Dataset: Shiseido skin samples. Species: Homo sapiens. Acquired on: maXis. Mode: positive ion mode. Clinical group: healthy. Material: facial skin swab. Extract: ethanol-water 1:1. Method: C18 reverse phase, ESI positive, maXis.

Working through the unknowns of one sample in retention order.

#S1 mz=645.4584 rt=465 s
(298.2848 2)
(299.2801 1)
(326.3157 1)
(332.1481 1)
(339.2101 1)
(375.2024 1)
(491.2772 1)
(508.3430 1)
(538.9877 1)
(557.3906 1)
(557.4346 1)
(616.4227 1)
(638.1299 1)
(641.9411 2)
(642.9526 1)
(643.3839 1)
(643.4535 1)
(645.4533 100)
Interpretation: Tentative composition C33H66NaO10+. Another ion of the same compound would help confirm this.

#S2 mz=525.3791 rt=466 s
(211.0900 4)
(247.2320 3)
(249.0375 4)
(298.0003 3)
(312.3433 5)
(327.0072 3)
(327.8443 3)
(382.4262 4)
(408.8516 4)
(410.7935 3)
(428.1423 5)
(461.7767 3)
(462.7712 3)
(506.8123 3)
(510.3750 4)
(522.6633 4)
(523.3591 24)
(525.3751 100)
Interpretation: Tentative composition C28H54NaO7+. A better scan would help confirm this.

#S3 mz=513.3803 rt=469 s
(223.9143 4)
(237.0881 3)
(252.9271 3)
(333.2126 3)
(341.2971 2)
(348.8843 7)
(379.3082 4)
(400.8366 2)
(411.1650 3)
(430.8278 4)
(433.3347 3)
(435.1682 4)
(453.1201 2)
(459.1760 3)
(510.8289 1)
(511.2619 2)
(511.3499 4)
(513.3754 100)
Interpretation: The ion is C27H54NaO7+. Another ion of the same compound would help confirm this.

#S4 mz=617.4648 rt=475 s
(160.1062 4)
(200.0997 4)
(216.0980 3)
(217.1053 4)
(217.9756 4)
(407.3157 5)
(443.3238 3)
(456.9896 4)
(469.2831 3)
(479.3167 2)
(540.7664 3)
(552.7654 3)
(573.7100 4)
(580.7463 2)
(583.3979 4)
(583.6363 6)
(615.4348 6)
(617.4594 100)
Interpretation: Tentative composition C32H66NaO9+. Another ion of the same compound would help confirm this.

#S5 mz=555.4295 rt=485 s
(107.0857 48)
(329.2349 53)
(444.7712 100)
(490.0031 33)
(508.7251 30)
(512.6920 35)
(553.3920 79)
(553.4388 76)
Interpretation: Tentative composition C30H60NaO7+. Another ion of the same compound would help confirm this.

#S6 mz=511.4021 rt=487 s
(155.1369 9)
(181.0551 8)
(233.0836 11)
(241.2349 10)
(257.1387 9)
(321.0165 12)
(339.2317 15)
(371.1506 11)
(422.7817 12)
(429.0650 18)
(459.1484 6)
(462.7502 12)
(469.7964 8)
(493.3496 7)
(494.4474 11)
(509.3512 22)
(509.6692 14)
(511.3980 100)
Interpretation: Tentative composition C28H56NaO6+. Another ion of the same compound would help confirm this. Much of the strong signal is not assigned to this ion.

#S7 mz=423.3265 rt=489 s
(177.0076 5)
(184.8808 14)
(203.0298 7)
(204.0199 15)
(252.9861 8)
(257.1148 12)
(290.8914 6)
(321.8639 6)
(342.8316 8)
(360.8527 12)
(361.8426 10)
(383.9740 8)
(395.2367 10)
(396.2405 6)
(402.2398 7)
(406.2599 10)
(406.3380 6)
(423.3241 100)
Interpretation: Tentative composition C27H44NaO2+. Another ion of the same compound would help confirm this.

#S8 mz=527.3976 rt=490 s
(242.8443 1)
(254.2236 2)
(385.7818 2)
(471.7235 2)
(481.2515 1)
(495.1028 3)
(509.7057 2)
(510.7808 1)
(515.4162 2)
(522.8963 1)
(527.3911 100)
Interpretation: Tentative composition C28H56NaO7+. Another ion of the same compound would help confirm this.

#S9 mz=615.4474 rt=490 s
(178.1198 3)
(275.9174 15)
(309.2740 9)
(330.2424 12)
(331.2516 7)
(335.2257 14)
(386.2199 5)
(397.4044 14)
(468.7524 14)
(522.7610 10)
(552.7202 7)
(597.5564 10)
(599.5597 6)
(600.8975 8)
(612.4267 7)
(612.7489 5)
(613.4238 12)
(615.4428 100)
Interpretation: The ion is C32H64NaO9+. Another ion of the same compound would help confirm this.

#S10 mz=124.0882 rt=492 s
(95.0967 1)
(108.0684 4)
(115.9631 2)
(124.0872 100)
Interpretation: C6H10N3+; most likely C6H9N3 as [M+H]+. No structure assigned. A better scan would help confirm this.
Structure candidates for C6H9N3 [M+H]+, most likely first: benzene-1,3,5-triamine, Nc1cc(N)cc(N)c1: 27%; benzene-1,2,4-triamine, Nc1ccc(N)c(N)c1: 14%; 5-prop-2-enylpyrazol-1-amine, C=CCc1ccnn1N: 3%; other: 56%

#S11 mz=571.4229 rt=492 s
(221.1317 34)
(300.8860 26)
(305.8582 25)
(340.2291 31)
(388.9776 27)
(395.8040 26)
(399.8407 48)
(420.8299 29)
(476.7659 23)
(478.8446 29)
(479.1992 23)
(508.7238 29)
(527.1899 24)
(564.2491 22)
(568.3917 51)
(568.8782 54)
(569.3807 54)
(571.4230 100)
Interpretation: Tentative composition C30H60NaO8+. Another ion of the same compound would help confirm this. Much of the strong signal is not assigned to this ion.

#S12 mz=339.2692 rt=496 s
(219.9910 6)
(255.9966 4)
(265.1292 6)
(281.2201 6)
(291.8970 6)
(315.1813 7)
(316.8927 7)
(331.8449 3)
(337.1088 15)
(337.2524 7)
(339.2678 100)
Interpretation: Tentative composition C22H36NaO+. Another ion of the same compound would help confirm this.

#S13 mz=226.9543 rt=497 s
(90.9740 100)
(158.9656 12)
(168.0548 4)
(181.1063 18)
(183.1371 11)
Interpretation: Reads as salt cluster ion (C3H3O6Na4+). A better scan would help confirm this.

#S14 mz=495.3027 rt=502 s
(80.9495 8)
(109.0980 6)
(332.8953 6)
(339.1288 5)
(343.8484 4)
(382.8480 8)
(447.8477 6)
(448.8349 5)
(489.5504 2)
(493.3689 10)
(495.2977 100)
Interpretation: The ion is C29H45NaO3P+. Another ion of the same compound would help confirm this.

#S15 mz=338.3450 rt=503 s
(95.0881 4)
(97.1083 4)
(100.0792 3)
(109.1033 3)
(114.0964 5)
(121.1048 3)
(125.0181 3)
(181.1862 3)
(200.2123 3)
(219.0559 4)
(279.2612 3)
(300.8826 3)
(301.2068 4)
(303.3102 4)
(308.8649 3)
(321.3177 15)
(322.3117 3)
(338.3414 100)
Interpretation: The ion is C22H44NO+. A better scan would help confirm this.
